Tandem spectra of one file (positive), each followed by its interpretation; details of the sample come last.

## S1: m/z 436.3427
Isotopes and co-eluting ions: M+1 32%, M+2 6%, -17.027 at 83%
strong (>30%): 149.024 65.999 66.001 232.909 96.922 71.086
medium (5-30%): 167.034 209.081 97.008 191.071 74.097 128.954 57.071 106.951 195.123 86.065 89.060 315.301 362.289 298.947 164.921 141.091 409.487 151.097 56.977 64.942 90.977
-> Likely formula C26H42O4 ([M+NH4]+, ion C26H46NO4+). Likely class: Benzene and substituted derivatives. This scan alone may not settle the call. RT = 21.3 min CE 27.5.
Assigned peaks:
- m/z 57.071 C4H9+
- m/z 71.086 C5H11+
- m/z 149.024 C8H5O3+
- m/z 151.097 C6H15O4+
- m/z 167.034 C8H7O4+
- m/z 191.071 C11H11O3+
- m/z 209.081 C11H13O4+
Ranked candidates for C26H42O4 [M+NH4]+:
- 0.23 Diisononyl phthalate, CC(C)CCCCCCOC(=O)c1ccccc1C(=O)OCCCCCCC(C)C
- 0.05 3-O-pentadecyl 1-O-propyl benzene-1,3-dicarboxylate, CCCCCCCCCCCCCCCOC(=O)c1cccc(C(=O)OCCC)c1
- 0.04 Dinonyl phthalate, CCCCCCCCCOC(=O)c1ccccc1C(=O)OCCCCCCCCC
- 0.03 bis(2-ethylheptyl) benzene-1,2-dicarboxylate, CCCCCC(CC)COC(=O)c1ccccc1C(=O)OCC(CC)CCCCC
- 0.65 not listed

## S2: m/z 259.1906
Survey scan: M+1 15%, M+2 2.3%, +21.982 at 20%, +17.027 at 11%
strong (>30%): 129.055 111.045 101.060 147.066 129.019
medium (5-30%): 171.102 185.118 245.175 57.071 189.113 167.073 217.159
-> Likely formula C14H26O4 ([M+H]+, ion C14H27O4+). Likely class: Fatty Acyls. RT = 21.3 min CE 27.5.
Assigned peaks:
- m/z 57.071 C4H9+
- m/z 101.060 C5H9O2+
- m/z 111.045 C6H7O2+
- m/z 129.055 C6H9O3+
- m/z 147.066 C6H11O4+
- m/z 171.102 C9H15O3+ (loss of C5H12O)
- m/z 185.118 C10H17O3+ (loss of C4H10O)
- m/z 189.113 C9H17O4+ (loss of C5H10)
- m/z 245.175 C13H25O4+ (loss of CH2)
Ranked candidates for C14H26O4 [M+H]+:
- 0.30 Diisobutyl adipate, CC(C)COC(=O)CCCCC(=O)OCC(C)C
- 0.21 dibutyladipate, CCCCOC(=O)CCCCC(=O)OCCCC
- 0.49 not listed

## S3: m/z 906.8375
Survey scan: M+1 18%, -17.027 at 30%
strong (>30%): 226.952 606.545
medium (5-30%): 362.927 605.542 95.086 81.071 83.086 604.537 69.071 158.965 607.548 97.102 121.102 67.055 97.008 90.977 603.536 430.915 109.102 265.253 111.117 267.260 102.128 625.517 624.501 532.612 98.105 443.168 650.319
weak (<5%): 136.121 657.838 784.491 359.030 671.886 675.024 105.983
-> Ion formula probably C57H110NO6+. What was isolated is the M+2 isotope of that ion. RT = 21.3 min CE 27.5.

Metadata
Species: Homo sapiens
Acquired on: Thermo Q Exactive Orbitrap
Time: day 6
Extract: hexane phase
Method: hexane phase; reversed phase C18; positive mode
Treatment: adipogenic differentiation cocktail
Strain: TERT-hWA
Material: Adipocyte spheroids
Project: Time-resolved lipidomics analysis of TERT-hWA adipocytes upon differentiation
